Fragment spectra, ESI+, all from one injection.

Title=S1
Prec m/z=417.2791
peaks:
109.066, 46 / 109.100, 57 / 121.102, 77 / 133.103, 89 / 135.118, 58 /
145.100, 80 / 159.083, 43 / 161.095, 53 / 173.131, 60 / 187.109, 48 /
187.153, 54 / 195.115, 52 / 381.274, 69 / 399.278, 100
Unknown. It comes off at 444 s.

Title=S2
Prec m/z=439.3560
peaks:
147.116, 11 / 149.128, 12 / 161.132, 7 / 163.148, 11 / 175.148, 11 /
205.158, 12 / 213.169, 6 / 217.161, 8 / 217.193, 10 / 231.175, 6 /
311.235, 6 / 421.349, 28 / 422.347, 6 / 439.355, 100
Ion formula C30H47O2+; adduct and structure open. It comes off at 445 s.

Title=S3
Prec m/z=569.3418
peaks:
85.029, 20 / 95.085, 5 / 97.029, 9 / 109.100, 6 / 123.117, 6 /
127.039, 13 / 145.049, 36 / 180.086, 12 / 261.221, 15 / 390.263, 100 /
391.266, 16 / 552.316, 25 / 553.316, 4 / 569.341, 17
Neutral losses: NH3 to 552.316. Best ion formula, uncertain: C29H49N2O9+. It comes off at 446 s.

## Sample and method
Source given for the study: eudicotyledons
Mass spectrometer: Maxis II q-TOF
Preparation in this study: Plant extracts analysed on a Maxis II q-TOF with MS2 acquisition; solvent blanks and pooled QC injections interspersed.
Dataset: Various plant parts
Keywords: Euphorbia, LC-MS
Repository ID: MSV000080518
